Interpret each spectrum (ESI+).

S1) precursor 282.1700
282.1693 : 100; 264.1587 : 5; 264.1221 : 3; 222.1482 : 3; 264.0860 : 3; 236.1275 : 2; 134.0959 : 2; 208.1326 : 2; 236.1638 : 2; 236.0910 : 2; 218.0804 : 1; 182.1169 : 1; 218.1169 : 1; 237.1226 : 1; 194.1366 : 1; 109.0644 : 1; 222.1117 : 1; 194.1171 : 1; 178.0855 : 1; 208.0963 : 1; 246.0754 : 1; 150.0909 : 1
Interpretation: Likely formula C15H23NO4 ([M+H]+, ion C15H24NO4+). Estimated probability 0.70. tR 127 s.
Peak assignments: 109.0644: C7H9O+ | 134.0959: C9H12N+ | 150.0909: C9H12NO+ | 178.0855: C10H12NO2+ | 182.1169: C10H16NO2+ | 194.1171: C11H16NO2+ loss of C4H8O2 | 208.0963: C11H14NO3+ loss of C4H10O | 208.1326: C12H18NO2+ loss of C3H6O2 | 218.1169: C13H16NO2+ loss of C2H8O2 | 222.1117: C12H16NO3+ loss of C3H8O | 222.1482: C13H20NO2+ loss of C2H4O2 | 236.1275: C13H18NO3+ loss of C2H6O | 236.1638: C14H22NO2+ loss of CH2O2 | 264.1587: C15H22NO3+ loss of H2O | 282.1693: C15H24NO4+ (precursor)

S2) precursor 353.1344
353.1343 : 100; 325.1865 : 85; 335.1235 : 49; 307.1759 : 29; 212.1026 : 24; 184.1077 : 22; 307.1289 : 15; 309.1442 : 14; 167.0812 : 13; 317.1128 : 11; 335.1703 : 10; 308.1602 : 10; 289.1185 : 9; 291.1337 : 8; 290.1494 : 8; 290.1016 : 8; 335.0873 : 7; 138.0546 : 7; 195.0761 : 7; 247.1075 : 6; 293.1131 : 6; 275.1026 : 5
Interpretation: Tentative composition C16H21N2O7+. This scan alone may not settle the call. tR 133 s.

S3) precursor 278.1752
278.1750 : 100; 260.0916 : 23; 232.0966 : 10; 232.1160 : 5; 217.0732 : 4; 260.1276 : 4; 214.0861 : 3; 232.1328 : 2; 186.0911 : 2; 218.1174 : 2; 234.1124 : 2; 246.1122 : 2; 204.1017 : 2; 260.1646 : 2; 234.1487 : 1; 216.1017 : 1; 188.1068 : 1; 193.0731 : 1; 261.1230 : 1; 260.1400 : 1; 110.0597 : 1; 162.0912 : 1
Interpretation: Tentative composition C16H24NO3+. tR 124 s.

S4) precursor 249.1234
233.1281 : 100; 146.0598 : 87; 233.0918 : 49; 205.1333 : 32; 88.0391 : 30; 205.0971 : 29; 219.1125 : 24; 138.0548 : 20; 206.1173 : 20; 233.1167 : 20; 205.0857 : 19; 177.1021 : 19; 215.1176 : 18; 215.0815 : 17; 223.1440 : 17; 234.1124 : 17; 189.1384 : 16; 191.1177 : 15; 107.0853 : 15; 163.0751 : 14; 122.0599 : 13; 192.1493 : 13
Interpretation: Composition C13H17N2O3+; not identified further. This scan alone may not settle the call. Estimated probability 0.90. tR 133 s.
Peak assignments: 88.0391: C3H6NO2+ | 107.0853: C8H11+ | 122.0599: C7H8NO+ | 138.0548: C7H8NO2+ | 146.0598: C9H8NO+ | 163.0751: C10H11O2+ loss of C3H6N2O | 177.1021: C10H13N2O+ loss of C3H4O2 | 191.1177: C11H15N2O+ loss of C2H2O2 | 205.0857: C12H13O3+ loss of CH4N2 | 205.0971: C11H13N2O2+ loss of C2H4O | 205.1333: C12H17N2O+ loss of CO2 | 206.1173: C12H16NO2+ loss of HNCO | 215.0815: C12H11N2O2+ loss of CH6O | 219.1125: C12H15N2O2+ loss of CH2O | 233.0918: C12H13N2O3+ loss of CH4

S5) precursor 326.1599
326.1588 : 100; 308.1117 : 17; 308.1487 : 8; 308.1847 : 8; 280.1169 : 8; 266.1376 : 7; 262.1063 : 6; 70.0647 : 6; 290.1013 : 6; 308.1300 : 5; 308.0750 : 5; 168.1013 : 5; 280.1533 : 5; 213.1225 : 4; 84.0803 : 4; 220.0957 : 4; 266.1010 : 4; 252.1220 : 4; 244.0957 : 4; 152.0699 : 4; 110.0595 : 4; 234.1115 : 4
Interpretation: Tentative composition C16H24NO6+. Estimated probability 0.88. tR 136 s.
Peak assignments: 70.0647: C4H8N+ | 84.0803: C5H10N+ | 110.0595: C6H8NO+ | 152.0699: C8H10NO2+ | 168.1013: C9H14NO2+ | 220.0957: C12H14NO3+ | 234.1115: C13H16NO3+ loss of C3H8O3 | 244.0957: C14H14NO3+ loss of C2H10O3 | 252.1220: C13H18NO4+ loss of C3H6O2 | 262.1063: C14H16NO4+ loss of C2H8O2 | 266.1010: C13H16NO5+ loss of C3H8O | 266.1376: C14H20NO4+ loss of C2H4O2 | 280.1169: C14H18NO5+ loss of C2H6O | 280.1533: C15H22NO4+ loss of CH2O2 | 308.1487: C16H22NO5+ loss of H2O | 326.1588: C16H24NO6+ (precursor)

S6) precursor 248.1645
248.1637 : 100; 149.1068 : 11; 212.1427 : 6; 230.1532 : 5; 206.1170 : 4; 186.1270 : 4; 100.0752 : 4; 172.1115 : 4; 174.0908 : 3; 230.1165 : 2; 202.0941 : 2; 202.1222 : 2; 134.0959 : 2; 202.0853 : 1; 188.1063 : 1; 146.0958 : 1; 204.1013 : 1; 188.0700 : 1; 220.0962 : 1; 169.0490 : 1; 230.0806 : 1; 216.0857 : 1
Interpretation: Composition C15H22NO2+; not identified further. Estimated probability 0.99. tR 136 s.
Peak assignments: 100.0752: C5H10NO+ | 134.0959: C9H12N+ | 146.0958: C10H12N+ | 172.1115: C12H14N+ loss of C3H8O2 | 174.0908: C11H12NO+ loss of C4H10O | 186.1270: C13H16N+ loss of C2H6O2 | 188.1063: C12H14NO+ loss of C3H8O | 202.1222: C13H16NO+ loss of C2H6O | 204.1013: C12H14NO2+ loss of C3H8 | 206.1170: C12H16NO2+ loss of C3H6 | 212.1427: C15H18N+ loss of 2 H2O | 230.1532: C15H20NO+ loss of H2O | 248.1637: C15H22NO2+ (precursor)

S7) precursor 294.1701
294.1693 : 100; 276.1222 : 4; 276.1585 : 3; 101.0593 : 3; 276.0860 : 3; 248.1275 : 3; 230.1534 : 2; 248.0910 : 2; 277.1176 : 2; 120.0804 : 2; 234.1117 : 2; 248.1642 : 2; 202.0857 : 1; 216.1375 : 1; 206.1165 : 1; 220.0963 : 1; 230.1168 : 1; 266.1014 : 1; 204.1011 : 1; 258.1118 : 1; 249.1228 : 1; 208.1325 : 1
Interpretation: Tentative composition C16H24NO4+. Estimated probability 0.84. tR 132 s.
Peak assignments: 101.0593: C5H9O2+ | 120.0804: C8H10N+ | 204.1011: C12H14NO2+ loss of C4H10O2 | 206.1165: C12H16NO2+ loss of C4H8O2 | 208.1325: C12H18NO2+ loss of C4H6O2 | 216.1375: C14H18NO+ loss of C2H6O3 | 220.0963: C12H14NO3+ loss of C4H10O | 230.1168: C14H16NO2+ loss of C2H8O2 | 230.1534: C15H20NO+ loss of CH2O2 + H2O | 234.1117: C13H16NO3+ loss of C3H8O | 248.1275: C14H18NO3+ loss of C2H6O | 248.1642: C15H22NO2+ loss of CH2O2 | 276.1585: C16H22NO3+ loss of H2O | 294.1693: C16H24NO4+ (precursor)

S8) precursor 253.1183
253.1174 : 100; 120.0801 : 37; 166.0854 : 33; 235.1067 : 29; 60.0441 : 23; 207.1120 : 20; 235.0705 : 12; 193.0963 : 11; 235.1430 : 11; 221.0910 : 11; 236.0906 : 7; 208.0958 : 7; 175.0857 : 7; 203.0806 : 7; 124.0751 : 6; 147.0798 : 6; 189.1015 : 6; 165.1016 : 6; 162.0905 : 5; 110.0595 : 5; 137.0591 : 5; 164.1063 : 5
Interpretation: [M+H]+ of C12H16N2O4; a weak lead is Ser-phe, NC(CO)C(=O)NC(Cc1ccccc1)C(=O)O or something close to it. Likely class: Carboxylic acids and derivatives. Estimated probability 0.50. tR 136 s.
Peak assignments: 60.0441: C2H6NO+ | 110.0595: C6H8NO+ | 120.0801: C8H10N+ | 124.0751: C7H10NO+ | 137.0591: C8H9O2+ | 147.0798: C10H11O+ | 162.0905: C10H12NO+ loss of C2H5NO3 | 164.1063: C10H14NO+ loss of C2H3NO3 | 165.1016: C9H13N2O+ loss of C3H4O3 | 166.0854: C9H12NO2+ loss of C3H5NO2 | 175.0857: C10H11N2O+ loss of C2H6O3 | 189.1015: C11H13N2O+ loss of CH2O2 + H2O | 193.0963: C10H13N2O2+ loss of C2H4O2 | 203.0806: C11H11N2O2+ loss of CH6O2 | 207.1120: C11H15N2O2+ loss of CH2O2 | 208.0958: C11H14NO3+ loss of CH3NO | 221.0910: C11H13N2O3+ loss of CH4O | 235.1067: C12H15N2O3+ loss of H2O | 236.0906: C12H14NO4+ loss of NH3 | 253.1174: C12H17N2O4+ (precursor)
Ranked candidates for C12H16N2O4 [M+H]+: Ser-phe, NC(CO)C(=O)NC(Cc1ccccc1)C(=O)O 50% | H-Phe-Ser-OH, NC(Cc1ccccc1)C(=O)NC(CO)C(=O)O 4% | NC(CO)C(=O)OC(=O)C(N)Cc1ccccc1 3% | other 43%

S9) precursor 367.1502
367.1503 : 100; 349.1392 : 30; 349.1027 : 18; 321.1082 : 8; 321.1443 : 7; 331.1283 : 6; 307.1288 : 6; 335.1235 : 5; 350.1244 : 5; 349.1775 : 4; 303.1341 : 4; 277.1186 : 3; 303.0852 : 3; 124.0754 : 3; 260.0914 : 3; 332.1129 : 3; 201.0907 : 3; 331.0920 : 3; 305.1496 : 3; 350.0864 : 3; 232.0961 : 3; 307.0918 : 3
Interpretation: Composition C17H23N2O7+; not identified further. This scan alone may not settle the call. Estimated probability 0.97. tR 137 s.
Peak assignments: 124.0754: C7H10NO+ | 201.0907: C13H13O2+ | 232.0961: C13H14NO3+ | 260.0914: C14H14NO4+ | 277.1186: C14H17N2O4+ loss of C3H6O3 | 303.0852: C16H15O6+ loss of CH8N2O | 303.1341: C16H19N2O4+ loss of CH2O2 + H2O | 305.1496: C16H21N2O4+ loss of CH2O3 | 307.0918: C14H15N2O6+ loss of C3H8O | 307.1288: C15H19N2O5+ loss of C2H4O2 | 321.1082: C15H17N2O6+ loss of C2H6O | 321.1443: C16H21N2O5+ loss of CH2O2 | 331.1283: C17H19N2O5+ loss of 2 H2O | 332.1129: C17H18NO6+ loss of H2O + NH3 | 335.1235: C16H19N2O6+ loss of CH4O | 349.1392: C17H21N2O6+ loss of H2O | 367.1503: C17H23N2O7+ (precursor)

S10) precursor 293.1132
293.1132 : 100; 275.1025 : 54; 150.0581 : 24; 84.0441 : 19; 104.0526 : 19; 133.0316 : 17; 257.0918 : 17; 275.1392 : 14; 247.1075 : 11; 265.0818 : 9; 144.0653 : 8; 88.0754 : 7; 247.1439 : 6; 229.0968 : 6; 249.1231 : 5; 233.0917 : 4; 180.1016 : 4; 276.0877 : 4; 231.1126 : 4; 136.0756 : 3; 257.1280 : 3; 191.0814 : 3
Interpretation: Tentative composition C14H17N2O5+. Estimated probability 0.77. tR 127 s.
Peak assignments: 84.0441: C4H6NO+ | 88.0754: C4H10NO+ | 136.0756: C8H10NO+ | 144.0653: C6H10NO3+ | 180.1016: C10H14NO2+ | 191.0814: C10H11N2O2+ | 229.0968: C13H13N2O2+ loss of CH2O2 + H2O | 231.1126: C13H15N2O2+ loss of CH2O3 | 233.0917: C12H13N2O3+ loss of C2H4O2 | 247.1075: C13H15N2O3+ loss of CH2O2 | 249.1231: C13H17N2O3+ loss of CO2 | 257.0918: C14H13N2O3+ loss of 2 H2O | 265.0818: C12H13N2O5+ loss of C2H4 | 275.1025: C14H15N2O4+ loss of H2O | 293.1132: C14H17N2O5+ (precursor)

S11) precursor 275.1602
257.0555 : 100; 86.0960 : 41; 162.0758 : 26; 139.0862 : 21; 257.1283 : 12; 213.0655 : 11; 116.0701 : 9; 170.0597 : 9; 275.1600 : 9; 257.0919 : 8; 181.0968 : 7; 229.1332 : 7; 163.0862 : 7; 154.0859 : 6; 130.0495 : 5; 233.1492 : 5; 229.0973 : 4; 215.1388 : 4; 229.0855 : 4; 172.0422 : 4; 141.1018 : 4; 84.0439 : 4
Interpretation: Likely formula C12H22N2O5 ([M+H]+, ion C12H23N2O5+). tR 122 s.

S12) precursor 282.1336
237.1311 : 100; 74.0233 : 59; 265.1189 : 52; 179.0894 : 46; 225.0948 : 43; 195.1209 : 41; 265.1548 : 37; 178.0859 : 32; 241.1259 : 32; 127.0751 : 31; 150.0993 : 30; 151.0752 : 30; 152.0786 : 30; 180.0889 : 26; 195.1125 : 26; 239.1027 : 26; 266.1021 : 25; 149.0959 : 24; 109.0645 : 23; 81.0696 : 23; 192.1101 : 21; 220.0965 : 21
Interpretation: Composition C14H20NO5+; not identified further. This scan alone may not settle the call. tR 124 s.

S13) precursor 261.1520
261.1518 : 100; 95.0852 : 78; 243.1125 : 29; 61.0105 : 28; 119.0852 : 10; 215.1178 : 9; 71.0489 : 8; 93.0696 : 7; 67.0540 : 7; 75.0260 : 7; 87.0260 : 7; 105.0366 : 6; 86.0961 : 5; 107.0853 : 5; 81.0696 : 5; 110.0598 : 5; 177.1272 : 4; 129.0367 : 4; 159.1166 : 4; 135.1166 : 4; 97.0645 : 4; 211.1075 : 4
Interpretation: Small ions: 97.0645 C6H9O+, 95.0852 C7H11+, 81.0696 C6H9+, 71.0489 C4H7O+, 67.0540 C5H7+. tR 128 s.

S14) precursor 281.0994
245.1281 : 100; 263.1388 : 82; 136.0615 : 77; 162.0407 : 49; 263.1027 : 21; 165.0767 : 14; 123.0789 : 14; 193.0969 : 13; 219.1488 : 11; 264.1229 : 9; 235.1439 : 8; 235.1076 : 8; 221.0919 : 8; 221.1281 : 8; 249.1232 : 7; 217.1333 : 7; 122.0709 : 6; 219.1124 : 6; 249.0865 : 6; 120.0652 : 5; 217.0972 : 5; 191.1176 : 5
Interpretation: Tentative composition C10H13N6O4+. tR 137 s.

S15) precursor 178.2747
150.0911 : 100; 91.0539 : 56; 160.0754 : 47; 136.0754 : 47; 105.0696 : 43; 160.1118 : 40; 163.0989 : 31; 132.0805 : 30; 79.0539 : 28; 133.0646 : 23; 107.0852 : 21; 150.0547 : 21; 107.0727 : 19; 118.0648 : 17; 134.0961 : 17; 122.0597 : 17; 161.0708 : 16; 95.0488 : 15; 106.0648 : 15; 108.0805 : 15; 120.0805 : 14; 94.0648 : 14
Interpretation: No annotation. tR 136 s.

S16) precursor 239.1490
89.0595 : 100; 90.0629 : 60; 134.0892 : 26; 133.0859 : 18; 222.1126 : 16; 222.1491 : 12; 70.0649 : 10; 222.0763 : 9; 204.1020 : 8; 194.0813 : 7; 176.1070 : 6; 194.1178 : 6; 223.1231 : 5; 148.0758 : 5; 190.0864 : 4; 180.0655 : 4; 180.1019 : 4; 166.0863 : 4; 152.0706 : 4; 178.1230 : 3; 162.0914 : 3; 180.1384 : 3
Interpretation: Small ions: 133.0859 C6H13O3+, 89.0595 C4H9O2+, 70.0649 C4H8N+. Possible markers: 133.0859 (polyethylene glycol unit), 89.0595 (polyethylene glycol unit). tR 140 s.

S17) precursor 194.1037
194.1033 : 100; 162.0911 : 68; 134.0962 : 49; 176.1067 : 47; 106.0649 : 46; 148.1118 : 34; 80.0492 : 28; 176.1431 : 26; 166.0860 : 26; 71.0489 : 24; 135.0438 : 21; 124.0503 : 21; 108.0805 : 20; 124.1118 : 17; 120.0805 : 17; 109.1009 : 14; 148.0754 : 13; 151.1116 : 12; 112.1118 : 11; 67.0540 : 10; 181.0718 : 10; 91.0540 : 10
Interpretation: Tentative composition C8H12N5O+. tR 139 s.

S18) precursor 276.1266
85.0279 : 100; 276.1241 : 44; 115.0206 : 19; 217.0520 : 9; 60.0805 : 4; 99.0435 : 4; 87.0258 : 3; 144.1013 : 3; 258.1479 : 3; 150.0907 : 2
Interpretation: Tentative composition C12H22NO4S+. Estimated probability 0.88. tR 130 s.
Peak assignments: 60.0805: C3H10N+ | 85.0279: C4H5O2+ | 115.0206: C5H7OS+ | 217.0520: C9H13O4S+ loss of C3H9N | 276.1241: C12H22NO4S+ (precursor)

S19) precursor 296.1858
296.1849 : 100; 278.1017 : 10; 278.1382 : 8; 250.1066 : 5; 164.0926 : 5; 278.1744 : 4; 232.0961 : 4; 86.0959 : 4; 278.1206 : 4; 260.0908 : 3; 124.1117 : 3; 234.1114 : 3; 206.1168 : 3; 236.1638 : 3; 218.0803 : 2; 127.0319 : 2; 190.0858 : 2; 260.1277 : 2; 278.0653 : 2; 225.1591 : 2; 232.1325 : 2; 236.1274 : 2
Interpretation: Tentative composition C16H26NO4+. This ion alone may not settle the call. tR 138 s.

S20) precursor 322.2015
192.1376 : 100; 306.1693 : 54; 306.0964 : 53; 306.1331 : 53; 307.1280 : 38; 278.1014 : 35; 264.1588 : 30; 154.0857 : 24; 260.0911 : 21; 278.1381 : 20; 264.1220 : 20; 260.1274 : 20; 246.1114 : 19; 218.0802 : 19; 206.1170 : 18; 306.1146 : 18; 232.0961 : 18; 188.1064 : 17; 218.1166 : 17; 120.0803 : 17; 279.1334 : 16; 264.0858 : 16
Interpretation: Tentative composition C18H28NO4+. Estimated probability 0.89. tR 128 s.
Peak assignments: 120.0803: C8H10N+ | 154.0857: C8H12NO2+ | 188.1064: C12H14NO+ | 192.1376: C12H18NO+ | 206.1170: C12H16NO2+ | 218.1166: C13H16NO2+ | 260.1274: C15H18NO3+ loss of C3H10O | 264.1220: C14H18NO4+ loss of C4H10 | 264.1588: C15H22NO3+ loss of C3H6O | 278.1381: C15H20NO4+ loss of C3H8 | 306.1693: C17H24NO4+ loss of CH4

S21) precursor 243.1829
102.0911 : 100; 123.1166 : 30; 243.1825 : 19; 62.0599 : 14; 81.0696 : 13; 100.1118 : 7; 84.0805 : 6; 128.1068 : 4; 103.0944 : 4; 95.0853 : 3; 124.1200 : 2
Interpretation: Small ions: 123.1166 C9H15+, 102.0911 C5H12NO+, 100.1118 C6H14N+, 84.0805 C5H10N+, 81.0696 C6H9+, 62.0599 C2H8NO+. tR 133 s.

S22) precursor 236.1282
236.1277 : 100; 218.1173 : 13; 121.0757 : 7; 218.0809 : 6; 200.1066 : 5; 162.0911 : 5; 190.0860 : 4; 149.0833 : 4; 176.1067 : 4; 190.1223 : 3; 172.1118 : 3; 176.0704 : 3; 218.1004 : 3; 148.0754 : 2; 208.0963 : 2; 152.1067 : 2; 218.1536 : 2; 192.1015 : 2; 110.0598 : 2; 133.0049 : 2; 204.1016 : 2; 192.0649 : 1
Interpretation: Likely formula C13H17NO3 ([M+H]+, ion C13H18NO3+). Estimated probability 0.84. tR 131 s.
Peak assignments: 110.0598: C6H8NO+ | 148.0754: C9H10NO+ loss of C4H8O2 | 149.0833: C9H11NO+• | 152.1067: C9H14NO+ loss of C4H4O2 | 162.0911: C10H12NO+ loss of C3H6O2 | 172.1118: C12H14N+ loss of CH2O2 + H2O | 176.0704: C10H10NO2+ loss of C3H8O | 176.1067: C11H14NO+ loss of C2H4O2 | 190.0860: C11H12NO2+ loss of C2H6O | 190.1223: C12H16NO+ loss of CH2O2 | 192.0649: C10H10NO3+ loss of C3H8 | 192.1015: C11H14NO2+ loss of C2H4O | 200.1066: C13H14NO+ loss of 2 H2O | 204.1016: C12H14NO2+ loss of CH4O | 208.0963: C11H14NO3+ loss of C2H4 | 218.1173: C13H16NO2+ loss of H2O | 236.1277: C13H18NO3+ (precursor)

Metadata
Acquired on: Orbitrap Fusion Lumos
Method: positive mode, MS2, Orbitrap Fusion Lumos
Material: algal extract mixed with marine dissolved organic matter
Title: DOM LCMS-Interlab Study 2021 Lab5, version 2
